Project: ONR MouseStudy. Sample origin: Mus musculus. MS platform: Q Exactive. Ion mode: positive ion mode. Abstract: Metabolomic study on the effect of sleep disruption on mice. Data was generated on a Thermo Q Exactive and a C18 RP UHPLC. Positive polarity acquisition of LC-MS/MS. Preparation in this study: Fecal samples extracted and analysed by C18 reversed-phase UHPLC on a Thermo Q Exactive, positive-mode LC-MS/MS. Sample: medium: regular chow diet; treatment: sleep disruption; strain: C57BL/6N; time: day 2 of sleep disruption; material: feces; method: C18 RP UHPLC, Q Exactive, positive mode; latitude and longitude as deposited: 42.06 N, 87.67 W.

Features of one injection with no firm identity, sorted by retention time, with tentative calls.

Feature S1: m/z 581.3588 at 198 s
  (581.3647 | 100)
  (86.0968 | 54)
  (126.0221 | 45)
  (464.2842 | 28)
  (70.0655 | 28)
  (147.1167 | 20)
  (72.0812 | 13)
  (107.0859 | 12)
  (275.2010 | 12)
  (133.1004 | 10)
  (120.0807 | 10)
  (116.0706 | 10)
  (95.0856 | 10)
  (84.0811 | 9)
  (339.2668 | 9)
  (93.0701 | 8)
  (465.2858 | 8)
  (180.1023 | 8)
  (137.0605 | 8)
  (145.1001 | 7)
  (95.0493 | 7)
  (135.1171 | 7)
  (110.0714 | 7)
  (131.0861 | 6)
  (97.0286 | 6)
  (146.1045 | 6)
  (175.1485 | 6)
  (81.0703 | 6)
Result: By mass alone: 147.1167 C11H15+, 137.0605 C8H9O2+, 135.1171 C10H15+, 133.1004 C10H13+, 131.0861 C10H11+, 120.0807 C8H10N+, 116.0706 C5H10NO2+, 107.0859 C8H11+, 95.0856 C7H11+, 93.0701 C7H9+, 86.0968 C5H12N+, 84.0811 C5H10N+, 81.0703 C6H9+, 72.0812 C4H10N+, 70.0655 C4H8N+. Often a marker: 120.0807 (phenylalanine immonium), 86.0968 (leucine or isoleucine immonium), 84.0811 (lysine or pipecolate immonium); isomers are possible. Formula candidates: C34H49N2O6+ (96% of fragment height). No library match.

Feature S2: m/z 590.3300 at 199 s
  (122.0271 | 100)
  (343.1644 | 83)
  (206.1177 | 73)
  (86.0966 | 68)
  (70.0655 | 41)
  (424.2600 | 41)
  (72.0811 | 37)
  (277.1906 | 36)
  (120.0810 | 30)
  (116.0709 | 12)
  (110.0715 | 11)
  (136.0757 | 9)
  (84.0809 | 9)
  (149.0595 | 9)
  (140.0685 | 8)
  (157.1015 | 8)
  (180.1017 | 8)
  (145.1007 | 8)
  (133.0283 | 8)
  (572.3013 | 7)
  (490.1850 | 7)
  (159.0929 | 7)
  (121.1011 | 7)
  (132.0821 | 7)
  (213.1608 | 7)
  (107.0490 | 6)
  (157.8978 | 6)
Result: By mass alone: 157.1015 C12H13+, 145.1007 C11H13+, 121.1011 C9H13+, 120.0810 C8H10N+, 116.0709 C5H10NO2+, 86.0966 C5H12N+, 84.0809 C5H10N+, 72.0811 C4H10N+, 70.0655 C4H8N+. Often a marker: 120.0810 (phenylalanine immonium), 86.0966 (leucine or isoleucine immonium), 70.0655 (proline immonium); isomers are possible. No formula scored well. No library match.

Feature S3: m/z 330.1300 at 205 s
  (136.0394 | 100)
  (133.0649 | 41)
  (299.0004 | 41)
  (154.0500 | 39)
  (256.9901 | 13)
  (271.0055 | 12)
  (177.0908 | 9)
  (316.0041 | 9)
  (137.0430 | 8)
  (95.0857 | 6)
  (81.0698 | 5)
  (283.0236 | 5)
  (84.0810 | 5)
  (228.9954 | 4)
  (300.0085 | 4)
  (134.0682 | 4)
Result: By mass alone: 95.0857 C7H11+, 81.0698 C6H9+. No formula scored well. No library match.

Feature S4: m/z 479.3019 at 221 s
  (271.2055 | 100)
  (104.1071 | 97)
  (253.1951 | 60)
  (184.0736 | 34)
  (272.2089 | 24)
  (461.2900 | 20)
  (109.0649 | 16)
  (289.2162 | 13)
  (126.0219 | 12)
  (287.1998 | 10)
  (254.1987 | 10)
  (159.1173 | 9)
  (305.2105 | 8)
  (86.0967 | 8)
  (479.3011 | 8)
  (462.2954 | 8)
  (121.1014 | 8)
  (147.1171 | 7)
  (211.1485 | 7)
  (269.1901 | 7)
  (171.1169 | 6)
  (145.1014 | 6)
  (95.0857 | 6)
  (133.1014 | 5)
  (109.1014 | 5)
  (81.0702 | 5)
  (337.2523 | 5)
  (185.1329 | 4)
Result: Losses from the precursor: H2O to 461.2900. By mass alone: 171.1169 C13H15+, 159.1173 C12H15+, 147.1171 C11H15+, 145.1014 C11H13+, 133.1014 C10H13+, 121.1014 C9H13+, 109.1014 C8H13+, 104.1071 C5H14NO+, 95.0857 C7H11+, 86.0967 C5H12N+. Often a marker: 104.1071 (choline); isomers are possible. Formula candidates: C28H39N4O3+ (97% of fragment height). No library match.

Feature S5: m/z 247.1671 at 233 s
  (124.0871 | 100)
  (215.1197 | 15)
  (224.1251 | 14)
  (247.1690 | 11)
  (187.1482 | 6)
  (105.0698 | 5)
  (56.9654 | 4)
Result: Ion formula probably C12H19N6+. This spectrum alone may not be enough to confirm it.
Peak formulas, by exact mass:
- m/z 105.0698 C8H9+ (C4H10N6 lost)
- m/z 124.0871 C6H10N3+ (C6H9N3 lost)
- m/z 247.1690 C12H19N6+ (precursor)

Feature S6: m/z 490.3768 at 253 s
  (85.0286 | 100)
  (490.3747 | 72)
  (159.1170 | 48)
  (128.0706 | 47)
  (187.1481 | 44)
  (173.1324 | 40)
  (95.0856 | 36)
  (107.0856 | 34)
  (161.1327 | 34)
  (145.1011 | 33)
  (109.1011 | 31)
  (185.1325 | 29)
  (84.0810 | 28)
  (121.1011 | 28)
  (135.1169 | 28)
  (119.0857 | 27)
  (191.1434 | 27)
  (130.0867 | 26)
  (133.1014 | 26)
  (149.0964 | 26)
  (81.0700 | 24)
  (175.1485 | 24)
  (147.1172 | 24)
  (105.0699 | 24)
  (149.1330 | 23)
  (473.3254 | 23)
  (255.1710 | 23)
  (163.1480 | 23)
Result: By mass alone: 173.1324 C13H17+, 163.1480 C12H19+, 161.1327 C12H17+, 159.1170 C12H15+, 149.1330 C11H17+, 149.0964 C10H13O+, 147.1172 C11H15+, 145.1011 C11H13+, 135.1169 C10H15+, 133.1014 C10H13+, 130.0867 C6H12NO2+, 121.1011 C9H13+, 119.0857 C9H11+, 109.1011 C8H13+, 107.0856 C8H11+, 105.0699 C8H9+, 95.0856 C7H11+, 85.0286 C4H5O2+, 84.0810 C5H10N+, 81.0700 C6H9+. Often a marker: 84.0810 (lysine or pipecolate immonium); isomers are possible. No formula scored well. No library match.

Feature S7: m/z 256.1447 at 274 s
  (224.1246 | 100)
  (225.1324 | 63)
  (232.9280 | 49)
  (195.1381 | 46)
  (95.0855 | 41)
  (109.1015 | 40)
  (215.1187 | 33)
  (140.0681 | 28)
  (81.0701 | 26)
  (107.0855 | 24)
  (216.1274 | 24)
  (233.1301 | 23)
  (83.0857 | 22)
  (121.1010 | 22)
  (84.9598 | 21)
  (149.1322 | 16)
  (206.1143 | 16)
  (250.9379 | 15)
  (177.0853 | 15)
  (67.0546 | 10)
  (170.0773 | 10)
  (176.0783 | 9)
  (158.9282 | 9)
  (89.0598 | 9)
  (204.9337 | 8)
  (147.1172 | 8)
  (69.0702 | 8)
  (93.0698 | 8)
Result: By mass alone: 149.1322 C11H17+, 147.1172 C11H15+, 121.1010 C9H13+, 109.1015 C8H13+, 107.0855 C8H11+, 95.0855 C7H11+, 93.0698 C7H9+, 83.0857 C6H11+, 81.0701 C6H9+, 69.0702 C5H9+, 67.0546 C5H7+. No formula scored well. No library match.

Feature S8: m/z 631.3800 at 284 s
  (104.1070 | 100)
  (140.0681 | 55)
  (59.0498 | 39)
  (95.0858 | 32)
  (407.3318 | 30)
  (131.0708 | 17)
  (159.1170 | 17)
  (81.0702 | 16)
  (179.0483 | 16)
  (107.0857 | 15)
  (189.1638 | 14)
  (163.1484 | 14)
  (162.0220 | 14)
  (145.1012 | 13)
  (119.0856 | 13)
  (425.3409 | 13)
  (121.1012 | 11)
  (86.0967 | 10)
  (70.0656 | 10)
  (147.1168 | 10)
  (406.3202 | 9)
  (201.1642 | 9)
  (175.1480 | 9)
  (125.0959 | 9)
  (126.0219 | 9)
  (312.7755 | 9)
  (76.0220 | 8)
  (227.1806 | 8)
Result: By mass alone: 163.1484 C12H19+, 159.1170 C12H15+, 147.1168 C11H15+, 145.1012 C11H13+, 131.0708 C6H11O3+, 121.1012 C9H13+, 119.0856 C9H11+, 107.0857 C8H11+, 104.1070 C5H14NO+, 95.0858 C7H11+, 86.0967 C5H12N+, 81.0702 C6H9+, 70.0656 C4H8N+, 59.0498 C3H7O+. Often a marker: 104.1070 (choline); isomers are possible. No formula scored well. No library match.

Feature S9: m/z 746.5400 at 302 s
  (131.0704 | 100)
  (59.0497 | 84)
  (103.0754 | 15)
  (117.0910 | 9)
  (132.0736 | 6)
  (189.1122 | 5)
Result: By mass alone: 59.0497 C3H7O+. Formula candidates: C40H76NO11+ (79% of fragment height). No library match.

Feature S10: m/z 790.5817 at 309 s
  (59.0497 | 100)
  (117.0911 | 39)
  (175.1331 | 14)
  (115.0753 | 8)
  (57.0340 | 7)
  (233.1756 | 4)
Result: [M+NH4]+ of C39H80O14, probably CC(O)COC(C)COC(C)COC(C)COC(C)COC(C)COC(C)COC(C)COC(C)COC(C)COC(C)COC(C)COC(C)CO. Likely class: Organooxygen compounds.
Structure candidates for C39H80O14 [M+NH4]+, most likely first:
- CC(O)COC(C)COC(C)COC(C)COC(C)COC(C)COC(C)COC(C)COC(C)COC(C)COC(C)COC(C)COC(C)CO: 77%
- not listed: 23%
Peak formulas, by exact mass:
- m/z 57.0340 C3H5O+
- m/z 59.0497 C3H7O+
- m/z 115.0753 C6H11O2+
- m/z 117.0911 C6H13O2+
- m/z 175.1331 C9H19O3+
- m/z 233.1756 C12H25O4+

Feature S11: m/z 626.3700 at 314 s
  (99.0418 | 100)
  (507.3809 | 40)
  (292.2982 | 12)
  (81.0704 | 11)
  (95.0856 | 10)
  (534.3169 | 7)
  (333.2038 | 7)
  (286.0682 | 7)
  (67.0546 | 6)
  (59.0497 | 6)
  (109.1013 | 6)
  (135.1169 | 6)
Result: By mass alone: 135.1169 C10H15+, 109.1013 C8H13+, 95.0856 C7H11+, 81.0704 C6H9+, 67.0546 C5H7+, 59.0497 C3H7O+. No formula scored well. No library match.

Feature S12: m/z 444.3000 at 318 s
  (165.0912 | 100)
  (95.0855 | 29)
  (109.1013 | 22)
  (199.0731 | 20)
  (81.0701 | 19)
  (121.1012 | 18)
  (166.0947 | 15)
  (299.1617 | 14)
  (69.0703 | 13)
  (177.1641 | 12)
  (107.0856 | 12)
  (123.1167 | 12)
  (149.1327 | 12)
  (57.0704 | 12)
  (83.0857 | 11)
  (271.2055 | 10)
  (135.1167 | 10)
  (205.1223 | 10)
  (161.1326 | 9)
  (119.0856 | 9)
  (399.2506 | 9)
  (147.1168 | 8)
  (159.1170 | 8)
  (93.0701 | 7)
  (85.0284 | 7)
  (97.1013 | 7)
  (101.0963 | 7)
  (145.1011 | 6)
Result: By mass alone: 161.1326 C12H17+, 159.1170 C12H15+, 149.1327 C11H17+, 147.1168 C11H15+, 145.1011 C11H13+, 135.1167 C10H15+, 123.1167 C9H15+, 121.1012 C9H13+, 119.0856 C9H11+, 109.1013 C8H13+, 107.0856 C8H11+, 97.1013 C7H13+, 95.0855 C7H11+, 93.0701 C7H9+, 85.0284 C4H5O2+, 83.0857 C6H11+, 81.0701 C6H9+, 69.0703 C5H9+, 57.0704 C4H9+. No formula scored well. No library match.

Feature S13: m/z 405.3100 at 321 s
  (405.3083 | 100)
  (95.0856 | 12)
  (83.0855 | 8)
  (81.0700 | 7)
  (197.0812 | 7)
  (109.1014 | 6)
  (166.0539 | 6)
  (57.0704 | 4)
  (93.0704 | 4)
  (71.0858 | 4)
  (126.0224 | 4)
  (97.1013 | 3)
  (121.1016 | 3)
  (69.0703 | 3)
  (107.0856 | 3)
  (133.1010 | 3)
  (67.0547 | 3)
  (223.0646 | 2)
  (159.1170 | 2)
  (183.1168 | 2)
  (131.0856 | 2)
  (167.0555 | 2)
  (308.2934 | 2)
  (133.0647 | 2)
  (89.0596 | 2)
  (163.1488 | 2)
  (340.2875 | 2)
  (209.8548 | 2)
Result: By mass alone: 163.1488 C12H19+, 159.1170 C12H15+, 133.1010 C10H13+, 131.0856 C10H11+, 121.1016 C9H13+, 109.1014 C8H13+, 107.0856 C8H11+, 97.1013 C7H13+, 95.0856 C7H11+, 93.0704 C7H9+, 89.0596 C4H9O2+, 83.0855 C6H11+, 81.0700 C6H9+, 71.0858 C5H11+, 69.0703 C5H9+, 67.0547 C5H7+, 57.0704 C4H9+. Often a marker: 89.0596 (polyethylene glycol unit); isomers are possible. No formula scored well. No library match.

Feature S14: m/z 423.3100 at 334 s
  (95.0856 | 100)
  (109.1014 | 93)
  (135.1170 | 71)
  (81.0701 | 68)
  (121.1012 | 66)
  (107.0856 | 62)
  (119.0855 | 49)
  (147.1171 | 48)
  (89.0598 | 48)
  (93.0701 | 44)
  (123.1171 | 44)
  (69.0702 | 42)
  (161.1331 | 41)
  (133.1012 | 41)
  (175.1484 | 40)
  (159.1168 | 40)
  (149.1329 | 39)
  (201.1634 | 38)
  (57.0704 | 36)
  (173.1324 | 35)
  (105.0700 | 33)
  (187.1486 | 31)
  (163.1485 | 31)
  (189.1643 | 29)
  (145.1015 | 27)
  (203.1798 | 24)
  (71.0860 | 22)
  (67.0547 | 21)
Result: Formula candidates: C25H43O5+ (100% of fragment height). Assuming C25H43O5+: fragment formulas: 203.1798 C15H23+, 201.1634 C15H21+, 189.1643 C14H21+, 187.1486 C14H19+, 175.1484 C13H19+, 173.1324 C13H17+, 163.1485 C12H19+, 161.1331 C12H17+, 159.1168 C12H15+, 149.1329 C11H17+, 147.1171 C11H15+, 145.1015 C11H13+, 135.1170 C10H15+, 133.1012 C10H13+, 123.1171 C9H15+, 121.1012 C9H13+, 119.0855 C9H11+, 109.1014 C8H13+, 107.0856 C8H11+, 105.0700 C8H9+, 95.0856 C7H11+, 93.0701 C7H9+, 81.0701 C6H9+, 71.0860 C5H11+, 69.0702 C5H9+, 67.0547 C5H7+, 57.0704 C4H9+. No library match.
